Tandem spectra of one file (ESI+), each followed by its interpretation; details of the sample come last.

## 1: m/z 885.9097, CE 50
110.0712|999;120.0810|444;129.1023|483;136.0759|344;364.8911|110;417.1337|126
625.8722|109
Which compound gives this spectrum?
Fragments with one fitting formula: 136.0759 C8H10NO+, 129.1023 C6H13N2O+, 120.0810 C8H10N+, 110.0712 C5H8N3+. Formula: undetermined. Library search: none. The spectrum may be mixed. Retention time: 856 s.

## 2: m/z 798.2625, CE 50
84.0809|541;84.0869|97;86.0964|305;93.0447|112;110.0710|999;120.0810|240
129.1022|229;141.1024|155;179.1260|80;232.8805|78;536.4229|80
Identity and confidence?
Fragments with one fitting formula: 141.1024 C7H13N2O+, 129.1022 C6H13N2O+, 120.0810 C8H10N+, 110.0710 C5H8N3+, 93.0447 C5H5N2+, 86.0964 C5H12N+, 84.0809 C5H10N+. Formula: undetermined. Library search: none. The spectrum may be mixed. Retention time: 857 s.

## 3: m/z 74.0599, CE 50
44.0494|41 (C2H6N+);46.0650|999 (C2H8N+);74.0600|77 (precursor)
Annotation?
Ion C3H8NO+, likely [M+H]+ of C3H7NO; structure open. Likely class: Carboxylic acids and derivatives. The spectrum may be mixed. Retention time: 857 s.
Ranked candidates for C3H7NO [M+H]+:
- 0.41 Dimethylformamide, CN(C)C=O
- 0.03 N-Methylacetamide, CNC(C)=O
- 0.56 none of these

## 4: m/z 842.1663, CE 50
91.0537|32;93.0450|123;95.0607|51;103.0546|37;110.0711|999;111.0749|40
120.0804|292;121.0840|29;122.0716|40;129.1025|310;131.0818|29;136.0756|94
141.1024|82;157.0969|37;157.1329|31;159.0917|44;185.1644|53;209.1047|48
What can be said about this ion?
Fragments with one fitting formula: 141.1024 C7H13N2O+, 136.0756 C8H10NO+, 129.1025 C6H13N2O+, 120.0804 C8H10N+, 110.0711 C5H8N3+, 95.0607 C5H7N2+, 93.0450 C5H5N2+. Formula: undetermined. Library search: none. The spectrum may be mixed. Retention time: 857 s.

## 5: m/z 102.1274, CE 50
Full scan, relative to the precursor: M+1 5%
46.0650|52 (C2H8N+);57.0700|39 (C4H9+);58.0652|100 (C3H8N+);74.0965|119 (C4H12N+);102.1276|999 (precursor)
Which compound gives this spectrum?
Likely Triethylamine, CCN(CC)CC (C6H15N, [M+H]+). Likely class: Organonitrogen compounds. Retention time: 858 s.
Ranked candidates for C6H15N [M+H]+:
- 0.71 Triethylamine, CCN(CC)CC
- 0.29 none of these

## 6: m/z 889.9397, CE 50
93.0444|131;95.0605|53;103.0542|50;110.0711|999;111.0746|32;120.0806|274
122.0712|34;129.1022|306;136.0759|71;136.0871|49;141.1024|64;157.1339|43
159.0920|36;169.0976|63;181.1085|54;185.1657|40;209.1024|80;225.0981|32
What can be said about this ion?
Fragments with one fitting formula: 141.1024 C7H13N2O+, 136.0759 C8H10NO+, 129.1022 C6H13N2O+, 120.0806 C8H10N+, 110.0711 C5H8N3+, 103.0542 C8H7+, 95.0605 C5H7N2+, 93.0444 C5H5N2+. Formula: undetermined. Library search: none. The spectrum may be mixed. Retention time: 858 s.

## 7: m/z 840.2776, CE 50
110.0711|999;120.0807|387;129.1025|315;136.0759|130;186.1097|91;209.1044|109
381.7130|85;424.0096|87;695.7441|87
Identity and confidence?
Fragments with one fitting formula: 136.0759 C8H10NO+, 129.1025 C6H13N2O+, 120.0807 C8H10N+, 110.0711 C5H8N3+. Formula: undetermined. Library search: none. The spectrum may be mixed. Retention time: 858 s.

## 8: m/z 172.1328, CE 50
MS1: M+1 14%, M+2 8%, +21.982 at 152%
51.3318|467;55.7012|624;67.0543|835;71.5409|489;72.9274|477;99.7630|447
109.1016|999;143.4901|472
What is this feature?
Composition C9H18NO2+; not identified further. Some main peaks are unassigned, so the spectrum may be mixed. Retention time: 858 s.

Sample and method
Sample origin: Homo sapiens (uninfected)
MS platform: Thermo Orbitrap Exploris 240
Time: 12 h
Health: uninfected
Material: red blood cells
Treatment: vehicle (DMSO)
Sample: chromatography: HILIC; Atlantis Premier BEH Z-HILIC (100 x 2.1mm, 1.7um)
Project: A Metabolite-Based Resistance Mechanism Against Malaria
